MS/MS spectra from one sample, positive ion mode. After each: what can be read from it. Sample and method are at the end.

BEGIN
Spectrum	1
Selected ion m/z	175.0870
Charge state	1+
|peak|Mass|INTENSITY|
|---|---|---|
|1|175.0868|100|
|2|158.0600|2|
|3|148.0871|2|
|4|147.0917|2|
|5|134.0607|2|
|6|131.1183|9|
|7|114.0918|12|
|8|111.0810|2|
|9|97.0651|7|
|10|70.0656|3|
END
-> Best ion formula, uncertain: C10H11N2O+. A better scan would help confirm this. RT 42 s.

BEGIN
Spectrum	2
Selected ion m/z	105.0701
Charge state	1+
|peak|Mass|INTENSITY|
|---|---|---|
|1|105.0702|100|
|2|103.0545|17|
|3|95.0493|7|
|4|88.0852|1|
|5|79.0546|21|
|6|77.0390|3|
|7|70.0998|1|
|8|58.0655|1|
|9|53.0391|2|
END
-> The ion is C8H9+. RT 42 s.

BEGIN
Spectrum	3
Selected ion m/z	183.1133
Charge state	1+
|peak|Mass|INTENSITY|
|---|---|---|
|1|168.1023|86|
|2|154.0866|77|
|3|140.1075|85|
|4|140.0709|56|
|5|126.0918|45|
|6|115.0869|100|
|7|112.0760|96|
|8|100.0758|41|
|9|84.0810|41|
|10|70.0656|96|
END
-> Best ion formula, uncertain: C9H15N2O2+. RT 42 s.
Peak assignments: 154.0866: C8H12NO2+ (loss of CH3N); 140.1075: C8H14NO+ (loss of HNCO); 140.0709: C7H10NO2+ (loss of C2H5N); 126.0918: C7H12NO+ (loss of C2H3NO); 115.0869: C5H11N2O+ (loss of C4H4O); 112.0760: C6H10NO+ (loss of C3H5NO); 100.0758: C5H10NO+ (loss of C4H5NO); 84.0810: C5H10N+ (loss of C4H5NO2); 70.0656: C4H8N+

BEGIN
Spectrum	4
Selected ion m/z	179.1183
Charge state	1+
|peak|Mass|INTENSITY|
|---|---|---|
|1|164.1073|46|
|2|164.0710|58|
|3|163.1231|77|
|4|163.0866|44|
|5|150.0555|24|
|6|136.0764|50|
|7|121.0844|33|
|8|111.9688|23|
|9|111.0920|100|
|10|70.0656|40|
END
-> Best ion formula, uncertain: C10H15N2O+. May be an in-source fragment. RT 43 s.
Peak assignments: 163.0866: C9H11N2O+ (loss of CH4); 136.0764: C8H10NO+ (loss of C2H5N); 111.0920: C6H11N2+ (loss of C4H4O); 70.0656: C4H8N+

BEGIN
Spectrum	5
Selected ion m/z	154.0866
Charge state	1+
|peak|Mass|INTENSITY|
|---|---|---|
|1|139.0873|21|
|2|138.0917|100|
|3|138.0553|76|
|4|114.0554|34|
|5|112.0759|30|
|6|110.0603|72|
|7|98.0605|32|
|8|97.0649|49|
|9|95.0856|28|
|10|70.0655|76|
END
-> Best ion formula, uncertain: C8H12NO2+. RT 43 s.
Peak assignments: 138.0553: C7H8NO2+ (loss of CH4); 114.0554: C5H8NO2+ (loss of C3H4); 112.0759: C6H10NO+ (loss of C2H2O); 110.0603: C6H8NO+ (loss of C2H4O); 98.0605: C5H8NO+ (loss of C3H4O); 97.0649: C6H9O+ (loss of C2H3NO); 95.0856: C7H11+ (loss of CHNO2); 70.0655: C4H8N+ (loss of C4H4O2)

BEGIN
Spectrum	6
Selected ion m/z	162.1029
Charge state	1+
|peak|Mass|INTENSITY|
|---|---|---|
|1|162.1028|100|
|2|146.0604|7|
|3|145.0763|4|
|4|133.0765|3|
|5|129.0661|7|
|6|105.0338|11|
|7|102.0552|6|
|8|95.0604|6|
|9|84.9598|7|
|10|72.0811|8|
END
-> Best ion formula, uncertain: C9H12N3+. RT 43 s.

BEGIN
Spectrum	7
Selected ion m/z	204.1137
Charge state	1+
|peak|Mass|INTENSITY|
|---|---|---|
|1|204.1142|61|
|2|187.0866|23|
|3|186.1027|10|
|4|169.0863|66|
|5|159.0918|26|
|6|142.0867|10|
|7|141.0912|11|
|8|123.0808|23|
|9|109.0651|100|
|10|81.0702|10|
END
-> Best ion formula, uncertain: C11H14N3O+. A better scan would help confirm this. RT 43 s.
Peak assignments: 204.1142: C11H14N3O+ precursor; 187.0866: C11H11N2O+ (loss of NH3); 186.1027: C11H12N3+ (loss of H2O); 159.0918: C10H11N2+ (loss of CH3NO); 109.0651: C7H9O+ (loss of C4H5N3); 81.0702: C6H9+

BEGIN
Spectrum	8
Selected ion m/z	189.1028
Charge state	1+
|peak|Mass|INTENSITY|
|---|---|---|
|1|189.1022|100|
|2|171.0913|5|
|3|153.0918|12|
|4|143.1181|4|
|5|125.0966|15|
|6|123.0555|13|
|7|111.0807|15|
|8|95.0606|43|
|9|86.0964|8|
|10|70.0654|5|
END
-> Best ion formula, uncertain: C11H13N2O+. RT 44 s.
Peak assignments: 189.1022: C11H13N2O+ precursor; 171.0913: C11H11N2+ (loss of H2O); 123.0555: C6H7N2O+ (loss of C5H6); 111.0807: C7H11O+ (loss of C4H2N2); 95.0606: C5H7N2+ (loss of C6H6O); 70.0654: C4H8N+

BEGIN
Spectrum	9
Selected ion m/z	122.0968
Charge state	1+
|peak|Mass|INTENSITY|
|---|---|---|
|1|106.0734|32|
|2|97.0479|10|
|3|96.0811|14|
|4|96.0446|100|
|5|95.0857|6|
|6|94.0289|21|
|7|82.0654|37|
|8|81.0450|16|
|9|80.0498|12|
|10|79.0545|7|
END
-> The ion is C8H12N+. A better scan would help confirm this. Some main peaks are unassigned, so the spectrum may be mixed. RT 45 s.

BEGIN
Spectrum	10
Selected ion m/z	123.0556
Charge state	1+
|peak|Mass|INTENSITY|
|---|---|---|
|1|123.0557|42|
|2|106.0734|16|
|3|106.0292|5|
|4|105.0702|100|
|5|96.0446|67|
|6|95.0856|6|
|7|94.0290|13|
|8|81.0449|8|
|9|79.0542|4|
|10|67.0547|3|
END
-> Likely formula C6H6N2O ([M+H]+, ion C6H7N2O+). RT 45 s.

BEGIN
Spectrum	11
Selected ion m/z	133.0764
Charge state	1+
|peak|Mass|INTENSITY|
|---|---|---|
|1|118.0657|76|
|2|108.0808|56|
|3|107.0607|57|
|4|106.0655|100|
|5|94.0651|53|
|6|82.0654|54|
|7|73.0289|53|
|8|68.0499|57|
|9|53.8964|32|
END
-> Best ion formula, uncertain: C8H9N2+. RT 46 s.

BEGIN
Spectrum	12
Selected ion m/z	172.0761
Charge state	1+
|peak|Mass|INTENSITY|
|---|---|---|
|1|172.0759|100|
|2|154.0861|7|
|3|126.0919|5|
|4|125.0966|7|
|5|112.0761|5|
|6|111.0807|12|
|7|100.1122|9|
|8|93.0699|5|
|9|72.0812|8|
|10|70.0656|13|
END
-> Best ion formula, uncertain: C11H10NO+. Another ion of the same compound would help confirm this. RT 46 s.

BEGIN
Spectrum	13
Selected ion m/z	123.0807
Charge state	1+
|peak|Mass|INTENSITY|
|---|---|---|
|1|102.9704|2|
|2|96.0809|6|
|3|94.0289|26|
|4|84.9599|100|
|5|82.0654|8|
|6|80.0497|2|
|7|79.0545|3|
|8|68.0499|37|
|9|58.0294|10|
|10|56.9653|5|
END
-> The ion is C8H11O+. A better scan would help confirm this. Some main peaks are unassigned, so the spectrum may be mixed. RT 47 s.

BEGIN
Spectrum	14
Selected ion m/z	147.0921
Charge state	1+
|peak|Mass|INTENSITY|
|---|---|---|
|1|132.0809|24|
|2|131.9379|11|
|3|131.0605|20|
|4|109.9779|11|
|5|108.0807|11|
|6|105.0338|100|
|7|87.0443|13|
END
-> Best ion formula, uncertain: C9H11N2+. A better scan would help confirm this. Some main peaks are unassigned, so the spectrum may be mixed. RT 47 s.

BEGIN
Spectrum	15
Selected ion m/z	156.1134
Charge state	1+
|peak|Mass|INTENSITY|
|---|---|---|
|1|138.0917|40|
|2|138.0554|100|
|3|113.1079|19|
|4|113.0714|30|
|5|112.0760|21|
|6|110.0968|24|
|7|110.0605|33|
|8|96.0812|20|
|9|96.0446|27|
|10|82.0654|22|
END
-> Likely formula C7H13N3O ([M+H]+, ion C7H14N3O+). RT 47 s.
Peak assignments: 113.1079: C6H13N2+ (loss of HNCO); 113.0714: C5H9N2O+ (loss of C2H5N); 112.0760: C6H10NO+ (loss of CH4N2); 110.0605: C6H8NO+ (loss of CH6N2); 96.0812: C6H10N+ (loss of CH4N2O); 96.0446: C5H6NO+ (loss of C2H8N2); 82.0654: C5H8N+ (loss of C2H6N2O)

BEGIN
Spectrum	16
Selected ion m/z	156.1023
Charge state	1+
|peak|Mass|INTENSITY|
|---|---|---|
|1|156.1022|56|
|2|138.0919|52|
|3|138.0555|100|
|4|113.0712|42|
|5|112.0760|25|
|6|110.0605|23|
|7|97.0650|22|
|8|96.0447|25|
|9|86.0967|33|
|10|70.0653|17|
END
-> The ion is C8H14NO2+. RT 48 s.
Peak assignments: 156.1022: C8H14NO2+ precursor; 138.0919: C8H12NO+ (loss of H2O); 112.0760: C6H10NO+ (loss of C2H4O); 110.0605: C6H8NO+ (loss of C2H6O); 97.0650: C6H9O+ (loss of C2H5NO); 96.0447: C5H6NO+ (loss of C3H8O); 86.0967: C5H12N+ (loss of C3H2O2); 70.0653: C4H8N+ (loss of C4H6O2)

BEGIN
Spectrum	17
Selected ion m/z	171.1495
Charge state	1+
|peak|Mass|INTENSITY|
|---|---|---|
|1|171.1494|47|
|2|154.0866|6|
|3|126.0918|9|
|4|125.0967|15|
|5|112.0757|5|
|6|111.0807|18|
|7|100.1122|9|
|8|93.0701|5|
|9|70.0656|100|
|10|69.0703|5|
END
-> Likely formula C9H18N2O ([M+H]+, ion C9H19N2O+). RT 49 s.
Peak assignments: 171.1494: C9H19N2O+ precursor; 126.0918: C7H12NO+ (loss of C2H7N); 125.0967: C8H13O+ (loss of CH6N2); 112.0757: C6H10NO+ (loss of C3H9N); 111.0807: C7H11O+ (loss of C2H8N2); 100.1122: C6H14N+ (loss of C3H5NO); 93.0701: C7H9+ (loss of C2H10N2O); 70.0656: C4H8N+; 69.0703: C5H9+

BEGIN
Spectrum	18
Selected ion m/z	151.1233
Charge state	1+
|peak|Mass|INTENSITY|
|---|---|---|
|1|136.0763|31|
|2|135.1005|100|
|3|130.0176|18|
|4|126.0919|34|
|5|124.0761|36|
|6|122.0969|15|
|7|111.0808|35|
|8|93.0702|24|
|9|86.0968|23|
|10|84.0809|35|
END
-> The ion is C9H15N2+. A better scan would help confirm this. Some main peaks are unassigned, so the spectrum may be mixed. RT 51 s.

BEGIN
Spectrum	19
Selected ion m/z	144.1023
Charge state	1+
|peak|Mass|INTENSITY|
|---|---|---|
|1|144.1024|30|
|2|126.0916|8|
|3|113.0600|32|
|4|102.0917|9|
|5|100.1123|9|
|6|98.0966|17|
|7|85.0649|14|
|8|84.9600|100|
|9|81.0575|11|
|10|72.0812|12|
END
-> The ion is C7H14NO2+. RT 52 s.

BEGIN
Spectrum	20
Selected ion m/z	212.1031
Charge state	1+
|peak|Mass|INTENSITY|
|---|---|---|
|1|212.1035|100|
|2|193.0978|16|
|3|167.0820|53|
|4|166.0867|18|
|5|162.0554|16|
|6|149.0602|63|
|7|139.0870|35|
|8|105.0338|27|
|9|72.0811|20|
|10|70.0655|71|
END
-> Likely formula C9H13N3O3 ([M+H]+, ion C9H14N3O3+). RT 52 s.
Peak assignments: 212.1035: C9H14N3O3+ precursor; 167.0820: C8H11N2O2+ (loss of CH3NO); 139.0870: C7H11N2O+ (loss of C2H3NO2); 105.0338: C7H5O+; 72.0811: C4H10N+; 70.0655: C4H8N+

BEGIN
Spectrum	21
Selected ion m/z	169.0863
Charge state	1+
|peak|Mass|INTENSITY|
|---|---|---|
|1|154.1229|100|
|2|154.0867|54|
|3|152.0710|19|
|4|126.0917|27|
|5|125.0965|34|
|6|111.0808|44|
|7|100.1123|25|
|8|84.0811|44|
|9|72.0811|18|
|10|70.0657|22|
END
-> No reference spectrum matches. No confident formula. Precursor loses CO2 to 125.0965. By mass alone: 125.0965 C8H13O+, 111.0808 C7H11O+. RT 53 s.

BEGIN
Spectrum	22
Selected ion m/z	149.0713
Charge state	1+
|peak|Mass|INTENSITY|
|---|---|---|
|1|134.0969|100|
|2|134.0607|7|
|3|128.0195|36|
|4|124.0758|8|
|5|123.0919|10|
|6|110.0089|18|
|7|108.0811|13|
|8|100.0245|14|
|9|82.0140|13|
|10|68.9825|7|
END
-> The ion is C8H9N2O+. May be an in-source fragment. Some main peaks are unassigned, so the spectrum may be mixed. RT 53 s.

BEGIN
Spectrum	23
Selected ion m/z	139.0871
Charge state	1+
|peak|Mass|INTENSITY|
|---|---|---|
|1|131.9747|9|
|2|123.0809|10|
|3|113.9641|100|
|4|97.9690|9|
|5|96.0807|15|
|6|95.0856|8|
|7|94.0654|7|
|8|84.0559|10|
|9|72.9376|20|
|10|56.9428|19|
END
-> Best ion formula, uncertain: C7H11N2O+. Some main peaks are unassigned, so the spectrum may be mixed. RT 54 s.

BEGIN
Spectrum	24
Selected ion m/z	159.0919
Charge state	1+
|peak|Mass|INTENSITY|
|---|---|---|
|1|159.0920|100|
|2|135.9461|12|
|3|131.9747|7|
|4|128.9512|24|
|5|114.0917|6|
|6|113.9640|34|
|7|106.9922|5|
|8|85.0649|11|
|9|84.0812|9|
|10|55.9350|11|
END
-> Best ion formula, uncertain: C10H11N2+. A better scan would help confirm this. RT 55 s.

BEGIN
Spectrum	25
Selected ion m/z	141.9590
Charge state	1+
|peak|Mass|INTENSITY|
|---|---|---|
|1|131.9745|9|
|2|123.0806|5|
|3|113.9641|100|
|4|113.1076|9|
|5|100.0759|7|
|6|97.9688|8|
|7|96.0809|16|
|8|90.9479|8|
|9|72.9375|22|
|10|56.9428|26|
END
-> Likely iron adduct ion: FeC3H4NO2+. RT 55 s.

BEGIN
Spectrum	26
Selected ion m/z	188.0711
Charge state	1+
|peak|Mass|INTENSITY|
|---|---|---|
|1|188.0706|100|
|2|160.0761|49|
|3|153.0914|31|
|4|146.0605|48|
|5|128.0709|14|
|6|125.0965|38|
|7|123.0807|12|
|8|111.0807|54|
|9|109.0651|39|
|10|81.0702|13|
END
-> Best ion formula, uncertain: C11H10NO2+. RT 57 s.

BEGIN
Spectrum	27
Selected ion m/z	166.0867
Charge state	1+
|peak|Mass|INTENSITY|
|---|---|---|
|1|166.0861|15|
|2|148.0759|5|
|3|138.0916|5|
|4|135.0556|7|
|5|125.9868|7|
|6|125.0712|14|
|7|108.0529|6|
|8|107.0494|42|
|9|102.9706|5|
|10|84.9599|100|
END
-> The ion is C9H12NO2+. Some main peaks are unassigned, so the spectrum may be mixed. RT 57 s.

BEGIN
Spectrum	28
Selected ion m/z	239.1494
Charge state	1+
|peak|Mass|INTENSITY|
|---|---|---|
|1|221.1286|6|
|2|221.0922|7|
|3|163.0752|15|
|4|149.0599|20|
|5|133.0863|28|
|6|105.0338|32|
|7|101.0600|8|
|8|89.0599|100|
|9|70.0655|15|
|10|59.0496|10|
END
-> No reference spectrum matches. No confident formula. By mass alone: 133.0863 C6H13O3+, 89.0599 C4H9O2+, 70.0655 C4H8N+, 59.0496 C3H7O+. RT 59 s.

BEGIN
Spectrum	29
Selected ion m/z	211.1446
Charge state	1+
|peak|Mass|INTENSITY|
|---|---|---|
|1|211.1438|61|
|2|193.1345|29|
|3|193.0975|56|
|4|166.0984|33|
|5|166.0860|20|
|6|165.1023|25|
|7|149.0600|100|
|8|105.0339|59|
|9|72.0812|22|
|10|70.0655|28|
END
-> The ion is C11H19N2O2+. RT 59 s.
Peak assignments: 211.1438: C11H19N2O2+ precursor; 193.1345: C11H17N2O+ (loss of H2O); 166.0860: C9H12NO2+ (loss of C2H7N); 165.1023: C9H13N2O+ (loss of C2H6O); 105.0339: C7H5O+; 72.0812: C4H10N+; 70.0655: C4H8N+

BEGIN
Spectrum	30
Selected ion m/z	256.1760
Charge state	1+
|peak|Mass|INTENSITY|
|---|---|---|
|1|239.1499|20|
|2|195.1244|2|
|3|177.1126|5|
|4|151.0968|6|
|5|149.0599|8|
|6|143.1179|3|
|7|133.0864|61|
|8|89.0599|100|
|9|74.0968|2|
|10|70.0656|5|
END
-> Likely pentaethylene glycol, OCCOCCOCCOCCOCCO (C10H22O6, [M+NH4]+). Likely class: Organooxygen compounds. RT 60 s.
Peak assignments: 239.1499: C10H23O6+ (loss of NH3); 177.1126: C8H17O4+ (*CCOCCOCCOCCO); 151.0968: C6H15O4+ (*OCCOCCOCCO); 133.0864: C6H13O3+ (*CCOCCOCCO); 89.0599: C4H9O2+ (*CCOCCO)
Chance of each structure for C10H22O6 [M+NH4]+: pentaethylene glycol, OCCOCCOCCOCCOCCO, p=0.89; other, p=0.11

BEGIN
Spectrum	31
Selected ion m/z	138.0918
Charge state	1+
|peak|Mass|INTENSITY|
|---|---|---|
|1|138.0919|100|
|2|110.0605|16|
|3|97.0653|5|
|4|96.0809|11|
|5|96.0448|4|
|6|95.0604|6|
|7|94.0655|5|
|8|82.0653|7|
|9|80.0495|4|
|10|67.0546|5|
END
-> Likely formula C8H11NO ([M+H]+, ion C8H12NO+). RT 61 s.
Peak assignments: 138.0919: C8H12NO+ precursor; 110.0605: C6H8NO+ (loss of C2H4); 97.0653: C6H9O+ (loss of C2H3N); 96.0809: C6H10N+ (loss of C2H2O); 96.0448: C5H6NO+ (loss of C3H6); 94.0655: C6H8N+ (loss of C2H4O); 82.0653: C5H8N+ (loss of C3H4O); 80.0495: C5H6N+ (loss of C3H6O); 67.0546: C5H7+ (loss of C3H5NO)

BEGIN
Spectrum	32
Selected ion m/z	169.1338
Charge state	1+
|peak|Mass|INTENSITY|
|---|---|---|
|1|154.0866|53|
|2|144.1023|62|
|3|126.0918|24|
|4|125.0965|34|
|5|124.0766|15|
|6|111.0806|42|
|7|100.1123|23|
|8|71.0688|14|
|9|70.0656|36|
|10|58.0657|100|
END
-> Best ion formula, uncertain: C9H17N2O+. RT 62 s.
Peak assignments: 126.0918: C7H12NO+ (loss of C2H5N); 125.0965: C8H13O+ (loss of CH4N2); 124.0766: C7H10NO+ (loss of C2H7N); 111.0806: C7H11O+ (loss of C2H6N2); 100.1123: C6H14N+ (loss of C3H3NO); 70.0656: C4H8N+ (loss of C5H9NO); 58.0657: C3H8N+

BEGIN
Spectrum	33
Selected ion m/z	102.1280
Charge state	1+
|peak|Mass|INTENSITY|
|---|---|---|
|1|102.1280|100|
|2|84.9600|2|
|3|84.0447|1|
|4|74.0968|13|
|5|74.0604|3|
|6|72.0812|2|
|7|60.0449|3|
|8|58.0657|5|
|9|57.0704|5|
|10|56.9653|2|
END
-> Likely Triethylamine, CCN(CC)CC (C6H15N, [M+H]+). Likely class: Organonitrogen compounds. RT 63 s.
Peak assignments: 102.1280: C6H16N+ precursor; 74.0968: C4H12N+ (loss of C2H4); 72.0812: C4H10N+ (loss of C2H6); 58.0657: C3H8N+ (loss of C3H8); 57.0704: C4H9+ (loss of C2H7N)
Chance of each structure for C6H15N [M+H]+: Triethylamine, CCN(CC)CC, p=0.73; other, p=0.27

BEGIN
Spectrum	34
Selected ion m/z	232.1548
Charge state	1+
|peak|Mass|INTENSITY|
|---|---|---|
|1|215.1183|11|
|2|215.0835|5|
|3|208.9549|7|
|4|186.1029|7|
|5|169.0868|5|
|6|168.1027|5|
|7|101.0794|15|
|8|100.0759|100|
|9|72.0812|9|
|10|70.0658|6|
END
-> Best ion formula, uncertain: C11H22NO4+. RT 65 s.
Peak assignments: 169.0868: C9H13O3+ (loss of C2H9NO); 168.1027: C9H14NO2+ (loss of C2H8O2); 100.0759: C5H10NO+; 72.0812: C4H10N+; 70.0658: C4H8N+

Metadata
Organism: Homo sapiens
Acquired on: Q Exactive
Preparation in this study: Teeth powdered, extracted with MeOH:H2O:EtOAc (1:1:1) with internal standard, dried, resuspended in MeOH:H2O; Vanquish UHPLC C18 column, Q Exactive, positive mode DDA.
Material: tooth crown (enamel and dentin)
Treatment: peroxymonosulfate bleaching
Method: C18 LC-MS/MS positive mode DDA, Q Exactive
Title: phase 3 300 human teeth samples
